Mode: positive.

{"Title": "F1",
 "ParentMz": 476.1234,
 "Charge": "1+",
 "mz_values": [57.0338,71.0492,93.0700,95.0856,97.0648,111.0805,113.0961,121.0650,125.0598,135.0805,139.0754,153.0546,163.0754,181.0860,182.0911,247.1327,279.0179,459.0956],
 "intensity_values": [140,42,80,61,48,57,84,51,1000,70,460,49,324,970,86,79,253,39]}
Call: Small ions: 139.0754 C8H11O2+, 135.0805 C9H11O+, 125.0598 C7H9O2+, 121.0650 C8H9O+, 113.0961 C7H13O+, 111.0805 C7H11O+, 95.0856 C7H11+, 93.0700 C7H9+, 57.0338 C3H5O+. Candidate ion formulas, none certain: C19H26NO11S+ (93% of fragment height). RT = 4.5 min

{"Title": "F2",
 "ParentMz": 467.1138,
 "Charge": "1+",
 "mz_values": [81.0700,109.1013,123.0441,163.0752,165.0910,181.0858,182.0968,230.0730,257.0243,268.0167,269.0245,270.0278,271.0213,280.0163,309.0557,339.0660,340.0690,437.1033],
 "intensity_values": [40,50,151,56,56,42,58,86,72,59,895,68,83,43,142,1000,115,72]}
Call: Small ions: 123.0441 C7H7O2+, 109.1013 C8H13+. RT = 4.5 min

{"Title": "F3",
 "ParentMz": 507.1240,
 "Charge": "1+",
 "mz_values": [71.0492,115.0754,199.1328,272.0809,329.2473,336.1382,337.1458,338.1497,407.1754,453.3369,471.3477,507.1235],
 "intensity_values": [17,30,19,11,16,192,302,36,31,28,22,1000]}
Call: Small ions: 115.0754 C6H11O2+, 71.0492 C4H7O+. RT = 4.6 min

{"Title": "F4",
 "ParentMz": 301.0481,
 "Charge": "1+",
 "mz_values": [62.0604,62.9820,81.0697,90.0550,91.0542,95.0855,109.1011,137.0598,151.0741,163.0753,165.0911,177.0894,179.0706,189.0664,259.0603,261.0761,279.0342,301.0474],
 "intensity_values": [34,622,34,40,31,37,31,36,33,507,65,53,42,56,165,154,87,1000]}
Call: Small ions: 165.0911 C10H13O2+, 137.0598 C8H9O2+, 95.0855 C7H11+, 90.0550 C3H8NO2+, 81.0697 C6H9+, 62.0604 C2H8NO+. RT = 4.7 min

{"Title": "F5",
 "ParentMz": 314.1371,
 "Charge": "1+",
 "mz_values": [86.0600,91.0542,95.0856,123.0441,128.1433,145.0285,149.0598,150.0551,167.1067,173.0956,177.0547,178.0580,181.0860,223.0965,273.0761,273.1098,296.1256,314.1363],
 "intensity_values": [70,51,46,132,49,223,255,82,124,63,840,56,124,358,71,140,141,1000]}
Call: Neutral losses: H2O to 296.1256. Candidate ion formulas, none certain: C11H25NO7P+ (86% of fragment height). Top candidate: [M+H]+ of C11H24NO7P. Assuming C11H25NO7P+: peaks explained: 296.1256 C11H23NO6P+, 273.1098 C9H22O7P+, 181.0860 C10H13O3+, 177.0547 C10H9O3+, 167.1067 C10H15O2+, 150.0551 C8H8NO2+, 149.0598 C9H9O2+, 145.0285 C9H5O2+, 128.1433 C8H18N+, 123.0441 C7H7O2+, 95.0856 C7H11+, 91.0542 C7H7+, 86.0600 C4H8NO+. RT = 4.7 min

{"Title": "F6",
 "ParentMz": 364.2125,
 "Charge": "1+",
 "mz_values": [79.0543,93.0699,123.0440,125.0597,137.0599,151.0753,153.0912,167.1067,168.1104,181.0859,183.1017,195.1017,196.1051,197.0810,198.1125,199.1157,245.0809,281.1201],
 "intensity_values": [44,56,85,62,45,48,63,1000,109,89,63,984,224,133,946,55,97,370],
 "annotation": ["C6H7+","C7H9+","C7H7O2+","C7H9O2+","C8H9O2+","C9H11O2+","C9H13O2+","C10H15O2+","","C10H13O3+","C10H15O3+","C11H15O3+","","C10H13O4+","C10H16NO3+","","",""]}
Call: Tentative composition C20H30NO5+. RT = 4.8 min

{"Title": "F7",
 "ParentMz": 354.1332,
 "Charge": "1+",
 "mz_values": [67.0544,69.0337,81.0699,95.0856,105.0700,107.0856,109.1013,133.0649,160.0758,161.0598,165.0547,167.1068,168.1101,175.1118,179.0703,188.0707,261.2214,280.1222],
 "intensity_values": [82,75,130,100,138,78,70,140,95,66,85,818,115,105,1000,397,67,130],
 "annotation": ["C5H7+","C4H5O+","C6H9+","C7H11+","C8H9+","C8H11+","C8H13+","C9H9O+","C10H10NO+","C10H9O2+","C9H9O3+","C10H15O2+","","C12H15O+","C10H11O3+","C11H10NO2+","",""]}
Call: Tentative composition C20H20NO5+. RT = 4.9 min

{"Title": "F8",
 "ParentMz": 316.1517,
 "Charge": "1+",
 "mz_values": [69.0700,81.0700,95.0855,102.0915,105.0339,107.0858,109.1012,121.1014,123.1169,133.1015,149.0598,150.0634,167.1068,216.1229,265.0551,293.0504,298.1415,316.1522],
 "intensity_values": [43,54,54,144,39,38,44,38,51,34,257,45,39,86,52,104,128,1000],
 "annotation": ["C5H9+","C6H9+","C7H11+","C5H12NO+","C7H5O+","C8H11+","C8H13+","C9H13+","C9H15+","C10H13+","C9H9O2+","","C10H15O2+","C10H18NO4+","","","C16H21NNaO3+ (loss of H2O)","C16H23NNaO4+ precursor"]}
Call: Tentative composition C16H23NNaO4+. Another ion of the same compound would help confirm this. RT = 4.9 min

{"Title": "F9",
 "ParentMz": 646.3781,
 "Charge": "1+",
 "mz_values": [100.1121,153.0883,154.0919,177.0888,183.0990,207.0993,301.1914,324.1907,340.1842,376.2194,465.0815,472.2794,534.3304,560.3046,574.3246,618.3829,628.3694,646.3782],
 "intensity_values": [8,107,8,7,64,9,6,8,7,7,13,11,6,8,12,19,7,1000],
 "annotation": ["C6H14N+","C7H14NaO2+","","C9H14NaO2+","C8H16NaO3+","C10H16NaO3+","C18H25N2O2+","","C14H27N3NaO5+","C15H30N5O6+","","","","C26H43N5NaO7+ (loss of C5H10O)","","C30H53N5NaO7+ (loss of CO)","C31H51N5NaO7+ (loss of H2O)","C31H53N5NaO8+ precursor"]}
Call: Tentative composition C31H53N5NaO8+. This scan alone may not settle the call. RT = 5.1 min

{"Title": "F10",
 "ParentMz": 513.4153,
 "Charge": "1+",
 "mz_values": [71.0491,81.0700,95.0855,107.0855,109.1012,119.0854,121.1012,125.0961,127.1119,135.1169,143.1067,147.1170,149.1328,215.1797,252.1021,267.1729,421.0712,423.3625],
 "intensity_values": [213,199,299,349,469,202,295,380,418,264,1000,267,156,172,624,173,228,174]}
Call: Small ions: 149.1328 C11H17+, 147.1170 C11H15+, 143.1067 C8H15O2+, 135.1169 C10H15+, 127.1119 C8H15O+, 125.0961 C8H13O+, 121.1012 C9H13+, 119.0854 C9H11+, 109.1012 C8H13+, 107.0855 C8H11+, 95.0855 C7H11+, 81.0700 C6H9+, 71.0491 C4H7O+. RT = 5.3 min

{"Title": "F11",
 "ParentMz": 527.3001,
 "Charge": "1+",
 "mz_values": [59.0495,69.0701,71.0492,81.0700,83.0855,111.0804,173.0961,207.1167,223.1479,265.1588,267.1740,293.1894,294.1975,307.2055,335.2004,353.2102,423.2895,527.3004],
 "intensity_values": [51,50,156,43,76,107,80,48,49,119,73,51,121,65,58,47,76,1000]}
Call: Candidate ion formulas, none certain: C31H43O7+ (96% of fragment height). Assuming C31H43O7+: main product ions: 423.2895 C28H39O3+, 353.2102 C23H29O3+, 335.2004 C23H27O2+, 307.2055 C22H27O+, 293.1894 C21H25O+, 267.1740 C19H23O+, 265.1588 C19H21O+, 223.1479 C17H19+, 207.1167 C16H15+, 173.0961 C12H13O+, 111.0804 C7H11O+, 83.0855 C6H11+, 81.0700 C6H9+, 71.0492 C4H7O+, 69.0701 C5H9+, 59.0495 C3H7O+. RT = 5.6 min

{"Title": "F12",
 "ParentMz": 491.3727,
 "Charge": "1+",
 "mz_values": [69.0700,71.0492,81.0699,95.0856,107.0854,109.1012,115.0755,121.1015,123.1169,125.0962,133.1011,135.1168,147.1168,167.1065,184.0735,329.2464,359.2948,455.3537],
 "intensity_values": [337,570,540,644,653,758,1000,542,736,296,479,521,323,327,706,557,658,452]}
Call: Candidate ion formulas, none certain: C30H51O5+ (91% of fragment height). Assuming C30H51O5+: main product ions: 455.3537 C30H47O3+, 359.2948 C24H39O2+, 167.1065 C10H15O2+, 147.1168 C11H15+, 135.1168 C10H15+, 133.1011 C10H13+, 125.0962 C8H13O+, 123.1169 C9H15+, 121.1015 C9H13+, 115.0755 C6H11O2+, 109.1012 C8H13+, 107.0854 C8H11+, 95.0856 C7H11+, 81.0699 C6H9+, 71.0492 C4H7O+, 69.0700 C5H9+. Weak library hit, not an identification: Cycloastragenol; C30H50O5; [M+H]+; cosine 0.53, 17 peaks. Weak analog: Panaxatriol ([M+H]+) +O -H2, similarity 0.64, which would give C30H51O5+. RT = 5.6 min

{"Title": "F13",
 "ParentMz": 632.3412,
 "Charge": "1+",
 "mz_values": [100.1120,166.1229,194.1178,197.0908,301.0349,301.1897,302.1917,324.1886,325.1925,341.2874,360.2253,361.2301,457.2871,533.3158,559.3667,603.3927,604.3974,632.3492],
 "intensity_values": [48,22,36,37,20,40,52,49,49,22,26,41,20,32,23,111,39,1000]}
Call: Small ions: 166.1229 C10H16NO+, 100.1120 C6H14N+. RT = 5.7 min

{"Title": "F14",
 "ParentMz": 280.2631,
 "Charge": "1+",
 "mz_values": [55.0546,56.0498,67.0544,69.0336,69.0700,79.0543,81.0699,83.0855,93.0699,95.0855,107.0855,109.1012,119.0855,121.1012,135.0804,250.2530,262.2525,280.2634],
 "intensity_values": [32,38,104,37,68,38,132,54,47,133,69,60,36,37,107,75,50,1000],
 "annotation": ["C4H7+","C3H6N+","C5H7+","C4H5O+","C5H9+","C6H7+","C6H9+","C6H11+","C7H9+","C7H11+","C8H11+","C8H13+","C9H11+","C9H13+","C9H11O+","C17H32N+ (loss of CH2O)","C18H32N+ (loss of H2O)","C18H34NO+ precursor"]}
Call: Tentatively the lipid SPB 18:2;O2 (C18H35NO2, [M+H-H2O]+). RT = 5.8 min

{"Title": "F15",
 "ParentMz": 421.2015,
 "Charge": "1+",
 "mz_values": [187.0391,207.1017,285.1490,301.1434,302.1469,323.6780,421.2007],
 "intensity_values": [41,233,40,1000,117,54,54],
 "annotation": ["C11H7O3+","C12H15O3+","C18H21O3+","C18H21O4+","","","C26H29O5+ precursor"]}
Call: Tentative composition C26H29O5+. RT = 5.9 min

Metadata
Organism or sample type: Alternaria
Acquired on: Q Exactive
Sample: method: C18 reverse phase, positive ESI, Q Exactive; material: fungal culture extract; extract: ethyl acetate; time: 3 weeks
Dataset: Chemical and Genetic Fungal Diversity
